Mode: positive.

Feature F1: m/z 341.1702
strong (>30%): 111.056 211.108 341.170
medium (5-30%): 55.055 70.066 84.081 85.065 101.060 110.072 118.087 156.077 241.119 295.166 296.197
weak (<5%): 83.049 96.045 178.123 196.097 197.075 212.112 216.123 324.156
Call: Neutral losses: CH2O2 to 295.166. By mass alone: 156.077 C6H10N3O2+, 118.087 C5H12NO2+, 111.056 C5H7N2O+, 110.072 C5H8N3+, 101.060 C5H9O2+, 96.045 C5H6NO+, 85.065 C5H9O+, 84.081 C5H10N+, 83.049 C5H7O+, 70.066 C4H8N+, 55.055 C4H7+. Commonly read as 110.072 (histidine immonium), 84.081 (lysine or pipecolate immonium), though other structures fit. Candidate ion formulas, none certain: C16H25N2O6+ (73% of fragment height). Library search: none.

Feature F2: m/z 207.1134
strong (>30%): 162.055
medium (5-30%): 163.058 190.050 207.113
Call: Tentative composition C11H15N2O2+.
Peak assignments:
162.055 C9H8NO2+
207.113 C11H15N2O2+ (precursor)

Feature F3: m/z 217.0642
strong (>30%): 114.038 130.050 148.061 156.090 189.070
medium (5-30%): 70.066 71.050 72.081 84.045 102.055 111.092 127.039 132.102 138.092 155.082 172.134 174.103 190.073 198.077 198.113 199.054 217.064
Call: Tentative composition C8H13N2O3S+.
Peak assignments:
70.066 C4H8N+
71.050 C4H7O+
72.081 C4H10N+
84.045 C4H6NO+
102.055 C4H8NO2+
111.092 C6H11N2+
114.038 C5H8NS+
127.039 C6H7O3+
130.050 C5H8NO3+
138.092 C8H12NO+
155.082 C7H11N2O2+
189.070 C7H13N2O2S+
199.054 C8H11N2O2S+
217.064 C8H13N2O3S+ (precursor)

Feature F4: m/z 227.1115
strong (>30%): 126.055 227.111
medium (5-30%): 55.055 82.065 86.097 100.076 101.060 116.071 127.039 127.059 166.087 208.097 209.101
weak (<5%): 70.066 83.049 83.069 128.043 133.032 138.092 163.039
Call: Likely formula C11H15NO4 ([M+H]+, ion C11H16NO4+). The selected precursor is its M+1 isotope peak.

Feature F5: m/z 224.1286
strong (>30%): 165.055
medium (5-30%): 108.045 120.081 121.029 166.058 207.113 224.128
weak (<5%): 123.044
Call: Likely formula C12H18NO3 ([M]+, ion C12H18NO3+).
Candidates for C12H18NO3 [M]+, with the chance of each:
0.31 4-Hydroxybenzoylcholine, C[N+](C)(C)CCOC(=O)c1ccc(O)cc1
0.69 not listed
Peak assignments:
108.045 C6H6NO+
120.081 C8H10N+
121.029 C7H5O2+
123.044 C7H7O2+
165.055 C9H9O3+
224.128 C12H18NO3+ (precursor)

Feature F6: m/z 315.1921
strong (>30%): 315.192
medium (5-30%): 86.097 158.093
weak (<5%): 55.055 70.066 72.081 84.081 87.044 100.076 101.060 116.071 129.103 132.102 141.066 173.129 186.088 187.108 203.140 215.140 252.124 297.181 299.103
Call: The ion is C15H27N2O5+. This ion alone may not settle the call.
Peak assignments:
55.055 C4H7+
70.066 C4H8N+
72.081 C4H10N+
84.081 C5H10N+
86.097 C5H12N+
87.044 C4H7O2+
100.076 C5H10NO+
101.060 C5H9O2+
116.071 C5H10NO2+
129.103 C6H13N2O+
132.102 C6H14NO2+
141.066 C6H9N2O2+
173.129 C8H17N2O2+
187.108 C8H15N2O3+
203.140 C9H19N2O3+
215.140 C10H19N2O3+
252.124 C13H18NO4+
297.181 C15H25N2O4+
315.192 C15H27N2O5+ (precursor)

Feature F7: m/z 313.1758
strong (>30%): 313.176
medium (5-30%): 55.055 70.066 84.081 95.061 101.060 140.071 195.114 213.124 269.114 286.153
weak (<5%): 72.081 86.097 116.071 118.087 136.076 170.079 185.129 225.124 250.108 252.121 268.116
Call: Tentative composition C15H25N2O5+. This ion alone may not settle the call.
Peak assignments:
55.055 C4H7+
70.066 C4H8N+
72.081 C4H10N+
84.081 C5H10N+
86.097 C5H12N+
95.061 C5H7N2+
101.060 C5H9O2+
116.071 C5H10NO2+
118.087 C5H12NO2+
136.076 C8H10NO+
140.071 C7H10NO2+
185.129 C9H17N2O2+
195.114 C10H15N2O2+
213.124 C10H17N2O3+
225.124 C11H17N2O3+
250.108 C13H16NO4+
269.114 C12H17N2O5+
286.153 C13H22N2O5+•
313.176 C15H25N2O5+ (precursor)

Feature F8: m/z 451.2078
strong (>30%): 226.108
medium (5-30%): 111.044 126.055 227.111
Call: The ion at 226.108 would be the monomer if this is a proton-bound dimer. By mass alone: 126.055 C6H8NO2+, 111.044 C6H7O2+. Formula: undetermined. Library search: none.

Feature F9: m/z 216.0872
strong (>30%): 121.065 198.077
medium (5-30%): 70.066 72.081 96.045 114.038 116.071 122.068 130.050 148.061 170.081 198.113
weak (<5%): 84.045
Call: [M+H]+ of C9H13NO5, probably Succinyl-L-proline, O=C(O)CCC(=O)N1CCCC1C(=O)O. Likely class: Carboxylic acids and derivatives.
Candidates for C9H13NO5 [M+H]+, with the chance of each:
0.85 Succinyl-L-proline, O=C(O)CCC(=O)N1CCCC1C(=O)O
0.15 not listed
Peak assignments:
70.066 C4H8N+ pyrrolinium (proline/pyrrolidine immonium)
72.081 C4H10N+
84.045 C4H6NO+
96.045 C5H6NO+
116.071 C5H10NO2+
121.065 C8H9O+
130.050 C5H8NO3+
148.061 C5H10NO4+
170.081 C8H12NO3+
198.077 C9H12NO4+

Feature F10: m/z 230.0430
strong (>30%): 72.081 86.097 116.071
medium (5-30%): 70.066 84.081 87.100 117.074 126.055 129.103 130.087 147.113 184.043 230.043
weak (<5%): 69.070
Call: Tentative composition C10H9NNaO4+. This ion alone may not settle the call. Some main peaks are unassigned, so the spectrum may be mixed.

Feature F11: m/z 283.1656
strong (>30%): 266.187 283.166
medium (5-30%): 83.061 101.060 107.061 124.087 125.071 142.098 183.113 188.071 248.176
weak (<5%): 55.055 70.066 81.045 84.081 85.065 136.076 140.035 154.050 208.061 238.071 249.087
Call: By mass alone: 154.050 C7H8NO3+, 140.035 C6H6NO3+, 136.076 C8H10NO+, 125.071 C6H9N2O+, 124.087 C6H10N3+, 107.061 C6H7N2+, 101.060 C5H9O2+, 85.065 C5H9O+, 84.081 C5H10N+, 83.061 C4H7N2+, 81.045 C4H5N2+, 70.066 C4H8N+, 55.055 C4H7+. Formula: undetermined. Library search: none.

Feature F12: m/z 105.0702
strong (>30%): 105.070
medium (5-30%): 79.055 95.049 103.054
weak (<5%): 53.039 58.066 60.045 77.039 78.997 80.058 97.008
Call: The ion is C8H9+.

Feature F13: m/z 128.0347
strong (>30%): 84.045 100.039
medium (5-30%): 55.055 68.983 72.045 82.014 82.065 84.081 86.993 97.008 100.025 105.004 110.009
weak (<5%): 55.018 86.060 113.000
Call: Tentative composition C5H6NO3+. May be an in-source fragment.
Peak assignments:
55.018 C3H3O+
72.045 C3H6NO+
84.045 C4H6NO+
100.039 C4H6NO2+

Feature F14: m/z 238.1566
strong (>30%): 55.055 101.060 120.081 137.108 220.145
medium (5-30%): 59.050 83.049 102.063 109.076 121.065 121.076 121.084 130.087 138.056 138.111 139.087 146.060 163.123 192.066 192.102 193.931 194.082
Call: By mass alone: 163.123 C10H15N2+, 139.087 C7H11N2O+, 138.056 C7H8NO2+, 137.108 C8H13N2+, 130.087 C6H12NO2+, 121.076 C7H9N2+, 121.065 C8H9O+, 120.081 C8H10N+, 109.076 C6H9N2+, 101.060 C5H9O2+, 83.049 C5H7O+, 59.050 C3H7O+, 55.055 C4H7+. Commonly read as 120.081 (phenylalanine immonium), though other structures fit. Formula: undetermined. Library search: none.

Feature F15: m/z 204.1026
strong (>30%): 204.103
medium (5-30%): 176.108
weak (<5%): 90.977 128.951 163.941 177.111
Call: Tentative composition C12H14NO2+.
Peak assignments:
176.108 C11H14NO+
204.103 C12H14NO2+ (precursor)
